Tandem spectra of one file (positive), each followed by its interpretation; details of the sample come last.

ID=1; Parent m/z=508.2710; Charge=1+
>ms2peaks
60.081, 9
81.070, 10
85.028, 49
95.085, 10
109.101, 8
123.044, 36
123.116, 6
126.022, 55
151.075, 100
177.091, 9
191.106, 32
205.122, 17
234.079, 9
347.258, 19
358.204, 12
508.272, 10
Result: Ion formula probably C27H42NO6S+. Eluted at 5.5 min.
Fragment ions: m/z 60.081 C3H10N+; m/z 81.070 C6H9+; m/z 85.028 C4H5O2+; m/z 95.085 C7H11+; m/z 109.101 C8H13+; m/z 123.044 C7H7O2+; m/z 123.116 C9H15+; m/z 126.022 C2H8NO3S+; m/z 151.075 C9H11O2+; m/z 177.091 C11H13O2+; m/z 191.106 C12H15O2+; m/z 205.122 C13H17O2+; m/z 234.079 C9H16NO4S+; m/z 347.258 C22H35O3+; m/z 358.204 C18H32NO4S+; m/z 508.272 C27H42NO6S+ (precursor)
Candidates for C27H41NO6S [M+H]+, with the chance of each: CC(=CCCC1(C)CCc2cc(O)c(C)c(C)c2O1)CCC=C(C)CCC(=O)NCCS(=O)(=O)O (in silico) (0.13); something else (0.87)

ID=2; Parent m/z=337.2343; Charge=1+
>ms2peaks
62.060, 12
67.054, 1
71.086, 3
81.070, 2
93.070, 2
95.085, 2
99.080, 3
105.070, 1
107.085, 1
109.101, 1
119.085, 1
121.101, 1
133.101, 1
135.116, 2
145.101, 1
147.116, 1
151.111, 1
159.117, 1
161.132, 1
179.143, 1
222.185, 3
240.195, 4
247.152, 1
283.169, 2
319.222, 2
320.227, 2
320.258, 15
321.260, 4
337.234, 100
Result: Ion formula probably C18H34NaO4+. Eluted at 5.7 min.

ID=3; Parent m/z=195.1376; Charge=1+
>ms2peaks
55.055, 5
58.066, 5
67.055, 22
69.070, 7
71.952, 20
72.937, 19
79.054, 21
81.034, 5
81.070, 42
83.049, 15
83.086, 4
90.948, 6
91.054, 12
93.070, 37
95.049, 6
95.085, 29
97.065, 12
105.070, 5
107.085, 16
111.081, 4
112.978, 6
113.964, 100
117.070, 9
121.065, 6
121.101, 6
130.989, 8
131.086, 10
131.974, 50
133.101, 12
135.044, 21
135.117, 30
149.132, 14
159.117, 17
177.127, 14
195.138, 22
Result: Likely formula C12H18O2 ([M+H]+, ion C12H19O2+). Likely class: Lactones. Eluted at 5.7 min.
Fragment ions: m/z 55.055 C4H7+; m/z 67.055 C5H7+; m/z 69.070 C5H9+; m/z 79.054 C6H7+; m/z 81.034 C5H5O+; m/z 81.070 C6H9+; m/z 83.049 C5H7O+; m/z 83.086 C6H11+; m/z 91.054 C7H7+; m/z 93.070 C7H9+; m/z 95.049 C6H7O+; m/z 95.085 C7H11+; m/z 97.065 C6H9O+; m/z 105.070 C8H9+; m/z 107.085 C8H11+; m/z 111.081 C7H11O+; m/z 117.070 C9H9+; m/z 121.065 C8H9O+; m/z 121.101 C9H13+; m/z 131.086 C10H11+; m/z 133.101 C10H13+; m/z 135.117 C10H15+; m/z 149.132 C11H17+; m/z 159.117 C12H15+; m/z 177.127 C12H17O+; m/z 195.138 C12H19O2+ (precursor)

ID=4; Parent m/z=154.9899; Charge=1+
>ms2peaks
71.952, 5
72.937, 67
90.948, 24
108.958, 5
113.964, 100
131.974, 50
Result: Likely inorganic or metal-containing ion. Eluted at 5.5 min.

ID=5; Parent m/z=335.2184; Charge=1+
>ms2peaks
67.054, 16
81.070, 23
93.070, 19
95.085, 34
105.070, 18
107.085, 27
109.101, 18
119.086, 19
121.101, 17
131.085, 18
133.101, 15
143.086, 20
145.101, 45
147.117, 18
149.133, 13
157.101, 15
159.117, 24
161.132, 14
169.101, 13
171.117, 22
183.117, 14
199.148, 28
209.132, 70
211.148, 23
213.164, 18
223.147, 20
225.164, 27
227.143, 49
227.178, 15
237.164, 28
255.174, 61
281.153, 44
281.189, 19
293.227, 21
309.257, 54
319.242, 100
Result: Ion formula probably C18H32NaO4+. This spectrum alone may not be enough to confirm it. Eluted at 5.4 min.
Fragment ions: m/z 67.054 C5H7+; m/z 81.070 C6H9+; m/z 93.070 C7H9+; m/z 95.085 C7H11+; m/z 105.070 C8H9+; m/z 107.085 C8H11+; m/z 109.101 C8H13+; m/z 119.086 C9H11+; m/z 121.101 C9H13+; m/z 131.085 C10H11+; m/z 133.101 C10H13+; m/z 143.086 C11H11+; m/z 145.101 C11H13+; m/z 147.117 C11H15+; m/z 149.133 C11H17+; m/z 157.101 C12H13+; m/z 159.117 C12H15+; m/z 161.132 C12H17+; m/z 169.101 C13H13+; m/z 171.117 C13H15+; m/z 183.117 C14H15+; m/z 199.148 C15H19+; m/z 211.148 C16H19+; m/z 213.164 C16H21+; m/z 225.164 C17H21+

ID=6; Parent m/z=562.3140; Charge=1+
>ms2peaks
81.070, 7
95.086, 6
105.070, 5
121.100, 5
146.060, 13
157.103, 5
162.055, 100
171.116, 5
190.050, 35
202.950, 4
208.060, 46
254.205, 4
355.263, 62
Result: By mass alone: 105.070 C8H9+, 95.086 C7H11+, 81.070 C6H9+. Ranked ion formulas (unconfirmed): C27H49NO9P+ (82% of fragment height); C34H44NO6+ (82% of fragment height). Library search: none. Eluted at 5.6 min.

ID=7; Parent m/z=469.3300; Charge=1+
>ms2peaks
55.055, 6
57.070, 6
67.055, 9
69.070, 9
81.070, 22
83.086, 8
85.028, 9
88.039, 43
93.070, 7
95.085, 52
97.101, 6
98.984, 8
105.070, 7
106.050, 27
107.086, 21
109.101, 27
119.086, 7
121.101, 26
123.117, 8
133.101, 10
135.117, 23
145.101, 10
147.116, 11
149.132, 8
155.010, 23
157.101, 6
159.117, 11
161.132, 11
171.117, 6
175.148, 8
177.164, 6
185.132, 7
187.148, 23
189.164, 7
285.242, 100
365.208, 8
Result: Composition C30H45O4+; not identified further. This scan alone may not settle the call. Eluted at 5.5 min.
Fragment ions: m/z 55.055 C4H7+; m/z 57.070 C4H9+; m/z 67.055 C5H7+; m/z 69.070 C5H9+; m/z 81.070 C6H9+; m/z 83.086 C6H11+; m/z 85.028 C4H5O2+; m/z 93.070 C7H9+; m/z 95.085 C7H11+; m/z 97.101 C7H13+; m/z 105.070 C8H9+; m/z 107.086 C8H11+; m/z 109.101 C8H13+; m/z 119.086 C9H11+; m/z 121.101 C9H13+; m/z 123.117 C9H15+; m/z 133.101 C10H13+; m/z 135.117 C10H15+; m/z 145.101 C11H13+; m/z 147.116 C11H15+; m/z 149.132 C11H17+; m/z 157.101 C12H13+; m/z 159.117 C12H15+; m/z 161.132 C12H17+; m/z 171.117 C13H15+; m/z 175.148 C13H19+; m/z 177.164 C13H21+; m/z 185.132 C14H17+; m/z 187.148 C14H19+; m/z 189.164 C14H21+; m/z 285.242 C17H33O3+

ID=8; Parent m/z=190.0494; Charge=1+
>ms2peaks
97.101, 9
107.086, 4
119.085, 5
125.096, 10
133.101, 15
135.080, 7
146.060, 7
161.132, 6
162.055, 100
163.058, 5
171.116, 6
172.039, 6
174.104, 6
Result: [M+H]+ of C10H7NO3; best candidate, uncertain: Kynurenic acid, O=C(O)c1cc(=O)c2ccccc2[nH]1. Eluted at 5.6 min.
Fragment ions: m/z 146.060 C9H8NO+; m/z 162.055 C9H8NO2+; m/z 172.039 C10H6NO2+
Candidates for C10H7NO3 [M+H]+, with the chance of each: Kynurenic acid, O=C(O)c1cc(=O)c2ccccc2[nH]1 (0.54); something else (0.46)

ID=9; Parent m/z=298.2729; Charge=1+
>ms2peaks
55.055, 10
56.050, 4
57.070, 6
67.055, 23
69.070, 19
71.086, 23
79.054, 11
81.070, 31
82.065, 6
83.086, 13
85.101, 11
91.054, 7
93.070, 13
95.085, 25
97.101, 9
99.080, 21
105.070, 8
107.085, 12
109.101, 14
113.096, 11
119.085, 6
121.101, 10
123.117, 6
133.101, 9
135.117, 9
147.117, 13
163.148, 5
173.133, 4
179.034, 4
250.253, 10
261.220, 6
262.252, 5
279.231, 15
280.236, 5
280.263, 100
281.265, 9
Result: Likely formula C18H35NO2 ([M+H]+, ion C18H36NO2+). Eluted at 5.6 min.
Fragment ions: m/z 55.055 C4H7+; m/z 56.050 C3H6N+; m/z 57.070 C4H9+; m/z 67.055 C5H7+; m/z 69.070 C5H9+; m/z 71.086 C5H11+; m/z 79.054 C6H7+; m/z 81.070 C6H9+; m/z 82.065 C5H8N+; m/z 83.086 C6H11+; m/z 85.101 C6H13+; m/z 91.054 C7H7+; m/z 93.070 C7H9+; m/z 95.085 C7H11+; m/z 97.101 C7H13+; m/z 99.080 C6H11O+; m/z 105.070 C8H9+; m/z 107.085 C8H11+; m/z 109.101 C8H13+; m/z 113.096 C7H13O+; m/z 119.085 C9H11+; m/z 121.101 C9H13+; m/z 123.117 C9H15+; m/z 133.101 C10H13+; m/z 135.117 C10H15+; m/z 147.117 C11H15+; m/z 163.148 C12H19+; m/z 250.253 C17H32N+; m/z 262.252 C18H32N+; m/z 280.263 C18H34NO+

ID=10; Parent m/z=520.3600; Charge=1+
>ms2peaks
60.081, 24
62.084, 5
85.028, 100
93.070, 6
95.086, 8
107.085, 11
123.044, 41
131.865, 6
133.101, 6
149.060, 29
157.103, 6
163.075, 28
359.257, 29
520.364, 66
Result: Likely formula C30H49NO6 ([M+H]+, ion C30H50NO6+). Eluted at 5.5 min.
Fragment ions: m/z 60.081 C3H10N+; m/z 85.028 C4H5O2+; m/z 93.070 C7H9+; m/z 95.086 C7H11+; m/z 107.085 C8H11+; m/z 123.044 C7H7O2+; m/z 133.101 C10H13+; m/z 149.060 C9H9O2+; m/z 163.075 C10H11O2+; m/z 359.257 C23H35O3+; m/z 520.364 C30H50NO6+ (precursor)
Candidates for C30H49NO6 [M+H]+, with the chance of each: C[N+](C)(C)CC(CC(=O)[O-])OC(=O)CCCCCC=CCCCCCCCCCc1cc(O)cc(O)c1 (in silico) (0.18); something else (0.82)

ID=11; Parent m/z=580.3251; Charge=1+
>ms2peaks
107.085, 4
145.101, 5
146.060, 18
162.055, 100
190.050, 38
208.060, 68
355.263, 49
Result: Ranked ion formulas (unconfirmed): C34H46NO7+ (86% of fragment height); C27H51NO10P+ (89% of fragment height). Assuming C34H46NO7+: fragment formulas: 355.263 C24H35O2+, 208.060 C10H10NO4+, 190.050 C10H8NO3+, 162.055 C9H8NO2+, 146.060 C9H8NO+, 145.101 C11H13+, 107.085 C8H11+. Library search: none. Eluted at 5.6 min.

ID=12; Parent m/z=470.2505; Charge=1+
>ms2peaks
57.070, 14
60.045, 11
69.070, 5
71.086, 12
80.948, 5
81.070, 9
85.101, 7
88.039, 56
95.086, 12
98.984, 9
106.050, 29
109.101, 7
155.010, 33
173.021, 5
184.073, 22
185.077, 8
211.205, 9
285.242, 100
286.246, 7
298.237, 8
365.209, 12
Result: A weak lead: LPS 14:0, C20H40NO9P, [M+H]+. Eluted at 5.5 min.
Fragment ions: m/z 57.070 C4H9+; m/z 60.045 C2H6NO+; m/z 69.070 C5H9+; m/z 71.086 C5H11+; m/z 81.070 C6H9+; m/z 85.101 C6H13+; m/z 88.039 C3H6NO2+; m/z 95.086 C7H11+; m/z 98.984 H4O4P+; m/z 106.050 C3H8NO3+; m/z 109.101 C8H13+; m/z 155.010 C3H8O5P+; m/z 173.021 C3H10O6P+; m/z 184.073 C5H15NO4P+; m/z 211.205 C14H27O+; m/z 285.242 C17H33O3+; m/z 298.237 C17H32NO3+; m/z 365.209 C17H34O6P+

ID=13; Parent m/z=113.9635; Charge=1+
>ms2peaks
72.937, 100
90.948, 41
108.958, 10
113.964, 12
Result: Likely iron adduct ion: FeC2H4NO+. Eluted at 5.5 min.

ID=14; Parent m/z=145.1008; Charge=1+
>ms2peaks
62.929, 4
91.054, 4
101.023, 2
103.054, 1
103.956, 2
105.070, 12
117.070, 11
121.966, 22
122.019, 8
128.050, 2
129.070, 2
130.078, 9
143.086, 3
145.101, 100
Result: Composition C11H13+; not identified further. Eluted at 5.4 min.

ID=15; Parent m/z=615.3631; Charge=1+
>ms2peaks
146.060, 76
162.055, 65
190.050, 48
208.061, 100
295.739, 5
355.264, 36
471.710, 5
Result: Ion formula probably C34H51N2O8+. Likely class: Steroids and steroid derivatives. Eluted at 5.6 min.
Fragment ions: m/z 146.060 C9H8NO+; m/z 162.055 C9H8NO2+; m/z 190.050 C10H8NO3+; m/z 208.061 C10H10NO4+; m/z 355.264 C24H35O2+

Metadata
Sample origin: Homo sapiens
Acquired on: Q Exactive
Preparation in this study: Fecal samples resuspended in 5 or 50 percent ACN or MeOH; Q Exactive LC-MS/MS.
Material: feces
Extract: 50% acetonitrile
Study: Fecal characterization test dataset
